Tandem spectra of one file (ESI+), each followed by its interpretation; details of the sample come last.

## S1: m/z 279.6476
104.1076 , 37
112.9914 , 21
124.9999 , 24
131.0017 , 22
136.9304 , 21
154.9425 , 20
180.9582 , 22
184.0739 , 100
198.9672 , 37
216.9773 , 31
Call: No annotation. RT 412 s.

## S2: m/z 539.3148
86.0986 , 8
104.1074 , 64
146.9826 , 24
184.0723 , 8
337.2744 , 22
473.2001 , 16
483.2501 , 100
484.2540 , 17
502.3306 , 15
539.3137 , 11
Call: Mass differences fit C4H8 to 483.2501. By mass alone: 104.1074 C5H14NO+. Possible markers: 104.1074 (choline). RT 413 s.

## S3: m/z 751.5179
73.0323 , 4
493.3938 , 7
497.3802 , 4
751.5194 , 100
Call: Tentative composition C37H76NaO13+. Another ion of the same compound would help confirm this. RT 486 s.

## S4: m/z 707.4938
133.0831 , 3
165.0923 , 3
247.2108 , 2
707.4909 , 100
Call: Tentative composition C35H72NaO12+. Another ion of the same compound would help confirm this. RT 487 s.

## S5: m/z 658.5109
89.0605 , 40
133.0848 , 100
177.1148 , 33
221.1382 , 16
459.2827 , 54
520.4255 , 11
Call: Ion formula C33H72NO11+; adduct and structure open. Class: Organooxygen compounds. Estimated probability 0.97. RT 488 s.
Peak assignments: 89.0605 = C4H9O2+ | 177.1148 = C11H15NO+• | 221.1382 = C10H21O5+ | 459.2827 = C20H43O11+

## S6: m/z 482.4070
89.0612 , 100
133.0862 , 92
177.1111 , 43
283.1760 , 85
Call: Likely formula C25H52O7 ([M+NH4]+, ion C25H56NO7+). Class: Organooxygen compounds. Estimated probability 0.93. RT 493 s.
Structure candidates for C25H52O7 [M+NH4]+, most likely first: CCCCCCCCCCCCCOCCOCCOCCOCCOCCOCCO, p=0.28 | CCCCCCCCCCCC(C)OCCOCCOCCOCCOCCOCCO (in silico), p=0.06 | not listed, p=0.66
Peak assignments: 283.1760 = C12H27O7+

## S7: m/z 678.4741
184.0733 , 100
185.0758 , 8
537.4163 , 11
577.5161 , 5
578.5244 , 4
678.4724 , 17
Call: A weak lead: PC 27:1;O, C35H68NO9P, [M+H]+. This scan alone may not settle the call. Estimated probability 0.51. RT 524 s.
Peak assignments: 184.0733 = C5H15NO4P+ | 537.4163 = C32H57O6+ | 678.4724 = C35H69NO9P+ precursor

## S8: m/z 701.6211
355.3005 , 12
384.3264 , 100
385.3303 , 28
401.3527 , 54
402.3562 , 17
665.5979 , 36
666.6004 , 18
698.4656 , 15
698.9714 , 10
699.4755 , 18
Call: Tentative composition C44H81N2O4+. Class: Fatty Acyls. Estimated probability 0.67. RT 579 s.
Structure candidates for C44H80N2O4 [M+H]+, most likely first: CCCCCCC(O)CCCCCCCCCCC(=O)NCc1cccc(CNC(=O)CCCCCCCCCCC(O)CCCCCC)c1, p=0.28 | CCCCCCC(O)CCCCCCCCCCC(=O)NCc1ccc(CNC(=O)CCCCCCCCCCC(O)CCCCCC)cc1, p=0.17 | CCCCCCCC(O)CCCCCCCCCC(=O)NCc1cccc(CNC(=O)CCCCCCCCCC(O)CCCCCCC)c1, p=0.03 | not listed, p=0.52
Peak assignments: 355.3005 = C25H39O+ | 384.3264 = C26H42NO+ | 401.3527 = C26H45N2O+ | 665.5979 = C44H77N2O2+

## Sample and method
Source given for the study: food metagenome
MS platform: maXis
Study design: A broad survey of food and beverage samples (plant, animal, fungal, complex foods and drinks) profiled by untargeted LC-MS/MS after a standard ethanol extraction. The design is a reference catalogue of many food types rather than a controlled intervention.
Setting: solid material, frozen
Material: Infant_formula_NFS
Method: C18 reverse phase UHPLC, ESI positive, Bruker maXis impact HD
Food category: food_source_complex
Extract: ethanol-water (19:1)
Title: GFOP - Food - Beverage - Data set 1
Repository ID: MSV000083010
